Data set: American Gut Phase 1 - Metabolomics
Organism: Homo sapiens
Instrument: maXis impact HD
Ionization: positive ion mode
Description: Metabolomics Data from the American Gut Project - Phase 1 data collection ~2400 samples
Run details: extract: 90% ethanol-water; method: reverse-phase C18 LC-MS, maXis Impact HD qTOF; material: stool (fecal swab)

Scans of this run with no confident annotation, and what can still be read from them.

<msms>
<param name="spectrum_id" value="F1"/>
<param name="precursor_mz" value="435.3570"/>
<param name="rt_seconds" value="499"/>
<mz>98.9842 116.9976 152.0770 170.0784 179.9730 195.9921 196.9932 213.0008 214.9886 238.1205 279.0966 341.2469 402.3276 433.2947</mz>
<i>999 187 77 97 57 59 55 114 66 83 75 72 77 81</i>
<ann>"H4O4P+" "" "" "" "" "" "" "" "" "" "" "" "" ""</ann>
</msms>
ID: Tentatively Tris(2-ethylhexyl)phosphate, CCCCC(CC)COP(=O)(OCC(CC)CCCC)OCC(CC)CCCC or a related isomer (C24H51O4P, [M+H]+). A better scan would help confirm this. Estimated probability 0.53.
Chance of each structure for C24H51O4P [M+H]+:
31% Tris(2-ethylhexyl)phosphate, CCCCC(CC)COP(=O)(OCC(CC)CCCC)OCC(CC)CCCC
7% didodecyl hydrogen phosphate, CCCCCCCCCCCCOP(=O)(O)OCCCCCCCCCCCC
4% trioctyl phosphate, CCCCCCCCOP(=O)(OCCCCCCCC)OCCCCCCCC
58% not listed

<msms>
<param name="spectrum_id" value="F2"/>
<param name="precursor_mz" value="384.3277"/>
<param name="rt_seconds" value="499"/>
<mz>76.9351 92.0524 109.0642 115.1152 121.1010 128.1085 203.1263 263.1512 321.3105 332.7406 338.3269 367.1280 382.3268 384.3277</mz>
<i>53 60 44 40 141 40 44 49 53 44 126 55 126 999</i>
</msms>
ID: By mass alone: 121.1010 C9H13+. No formula scored well. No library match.

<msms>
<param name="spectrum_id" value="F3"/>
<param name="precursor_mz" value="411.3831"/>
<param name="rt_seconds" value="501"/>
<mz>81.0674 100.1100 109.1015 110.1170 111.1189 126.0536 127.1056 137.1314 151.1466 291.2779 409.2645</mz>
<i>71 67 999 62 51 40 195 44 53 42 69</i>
<ann>"" "" "C8H13+" "" "" "" "" "C10H17+" "" "" ""</ann>
</msms>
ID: Ion formula probably C26H51O3+. Estimated probability 0.86.
Chance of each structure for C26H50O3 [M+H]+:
20% CCCC(C)(O)OCC1(O)CC(C)CCC1C(C)CCC(C)C1CCC(C)CC1
10% 4-(oxolan-2-yl)butan-2-yl octadecanoate, CCCCCCCCCCCCCCCCCC(=O)OC(C)CCC1CCCO1
8% octyl (Z,12R)-12-hydroxyoctadec-9-enoate, CCCCCCCCOC(=O)CCCCCCCC=CCC(O)CCCCCC
62% not listed

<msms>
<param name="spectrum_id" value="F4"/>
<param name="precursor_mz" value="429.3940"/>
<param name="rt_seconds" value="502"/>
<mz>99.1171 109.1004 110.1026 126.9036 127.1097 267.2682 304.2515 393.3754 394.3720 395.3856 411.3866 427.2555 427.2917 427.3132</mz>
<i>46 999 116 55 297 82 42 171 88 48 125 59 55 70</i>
<ann>"C7H15+" "C8H13+" "" "" "" "C18H35O+" "" "" "" "" "" "" "" ""</ann>
</msms>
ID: Composition C26H53O4+; not identified further. A better scan would help confirm this. Estimated probability 0.91.

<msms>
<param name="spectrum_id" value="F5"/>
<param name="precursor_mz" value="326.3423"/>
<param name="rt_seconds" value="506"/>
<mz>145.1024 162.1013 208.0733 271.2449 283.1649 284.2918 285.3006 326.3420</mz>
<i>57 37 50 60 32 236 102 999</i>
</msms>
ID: Composition C21H44NO+; not identified further. A better scan would help confirm this.

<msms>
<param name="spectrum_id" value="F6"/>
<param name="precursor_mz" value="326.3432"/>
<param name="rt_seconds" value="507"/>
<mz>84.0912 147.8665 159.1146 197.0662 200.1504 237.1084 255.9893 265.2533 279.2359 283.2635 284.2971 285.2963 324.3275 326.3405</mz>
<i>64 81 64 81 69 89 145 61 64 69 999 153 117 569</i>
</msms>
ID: Composition C21H44NO+; not identified further. A better scan would help confirm this.

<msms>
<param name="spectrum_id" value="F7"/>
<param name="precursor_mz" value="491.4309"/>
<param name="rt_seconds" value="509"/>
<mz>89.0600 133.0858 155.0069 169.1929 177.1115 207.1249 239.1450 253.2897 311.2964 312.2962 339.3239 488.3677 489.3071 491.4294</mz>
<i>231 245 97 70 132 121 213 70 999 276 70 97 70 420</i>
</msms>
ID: Composition C28H59O6+; not identified further. A better scan would help confirm this. Much of the strong signal is not assigned to this ion.

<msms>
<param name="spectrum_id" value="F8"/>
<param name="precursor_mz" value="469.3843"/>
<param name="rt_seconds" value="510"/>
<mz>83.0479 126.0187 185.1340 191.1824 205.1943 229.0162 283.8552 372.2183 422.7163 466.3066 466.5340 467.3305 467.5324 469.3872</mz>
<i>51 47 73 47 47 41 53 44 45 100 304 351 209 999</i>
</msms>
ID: Ion formula probably C26H54NaO5+. Another ion of the same compound would help confirm this.

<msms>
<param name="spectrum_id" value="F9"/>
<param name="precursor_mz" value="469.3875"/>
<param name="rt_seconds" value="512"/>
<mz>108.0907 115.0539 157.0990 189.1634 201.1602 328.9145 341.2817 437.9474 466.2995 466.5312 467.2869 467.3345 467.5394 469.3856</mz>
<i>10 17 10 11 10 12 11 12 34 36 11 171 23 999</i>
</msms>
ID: Ion formula probably C26H54NaO5+. Another ion of the same compound would help confirm this.

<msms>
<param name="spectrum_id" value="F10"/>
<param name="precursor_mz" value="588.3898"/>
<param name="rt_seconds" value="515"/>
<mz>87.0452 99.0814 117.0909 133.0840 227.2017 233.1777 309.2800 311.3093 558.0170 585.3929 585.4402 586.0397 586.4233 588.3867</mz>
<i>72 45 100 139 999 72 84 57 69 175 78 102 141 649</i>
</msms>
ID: Ion formula probably C34H54NO7+. A better scan would help confirm this.

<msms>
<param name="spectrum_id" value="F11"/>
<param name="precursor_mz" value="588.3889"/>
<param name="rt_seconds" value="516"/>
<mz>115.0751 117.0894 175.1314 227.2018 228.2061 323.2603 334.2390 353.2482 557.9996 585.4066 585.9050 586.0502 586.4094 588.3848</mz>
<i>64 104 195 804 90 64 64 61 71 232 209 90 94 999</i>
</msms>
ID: Ion formula probably C34H54NO7+. A better scan would help confirm this.

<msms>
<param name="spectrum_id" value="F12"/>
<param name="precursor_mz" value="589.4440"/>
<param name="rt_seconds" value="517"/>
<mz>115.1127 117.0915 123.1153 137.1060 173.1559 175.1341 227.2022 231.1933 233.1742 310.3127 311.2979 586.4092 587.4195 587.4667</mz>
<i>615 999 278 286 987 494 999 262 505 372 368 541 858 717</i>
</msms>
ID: Ion formula probably C36H61O6+. A better scan would help confirm this.

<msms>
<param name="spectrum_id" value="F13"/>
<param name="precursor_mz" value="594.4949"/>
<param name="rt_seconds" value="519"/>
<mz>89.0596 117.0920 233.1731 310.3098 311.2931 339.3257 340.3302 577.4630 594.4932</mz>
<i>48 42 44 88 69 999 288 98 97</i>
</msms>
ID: C32H68NO8+; most likely C32H64O8 as [M+NH4]+. No structure assigned. Much of the strong signal is not assigned to this ion.

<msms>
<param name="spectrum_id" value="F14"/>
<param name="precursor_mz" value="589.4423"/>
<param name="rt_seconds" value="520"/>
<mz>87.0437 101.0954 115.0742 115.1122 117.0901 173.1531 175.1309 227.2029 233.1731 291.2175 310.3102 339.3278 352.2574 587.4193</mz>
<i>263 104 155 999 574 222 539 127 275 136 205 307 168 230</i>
<ann>"C4H7O2+" "C6H13O+" "C6H11O2+" "C7H15O+" "C6H13O2+" "C10H21O2+" "" "" "C12H25O4+" "C15H31O5+" "" "" "" ""</ann>
</msms>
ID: Ion formula probably C36H61O6+. A better scan would help confirm this. Estimated probability 0.79.

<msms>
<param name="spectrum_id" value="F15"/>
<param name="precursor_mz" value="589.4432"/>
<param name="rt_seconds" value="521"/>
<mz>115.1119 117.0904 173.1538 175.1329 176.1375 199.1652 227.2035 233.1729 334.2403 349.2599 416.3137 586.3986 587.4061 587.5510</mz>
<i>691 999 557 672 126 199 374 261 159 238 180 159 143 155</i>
<ann>"C7H15O+" "C6H13O2+" "C10H21O2+" "C9H19O3+" "" "" "" "C12H25O4+" "" "C18H37O6+" "" "" "" ""</ann>
</msms>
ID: Ion formula probably C36H61O6+. A better scan would help confirm this. Estimated probability 0.79.
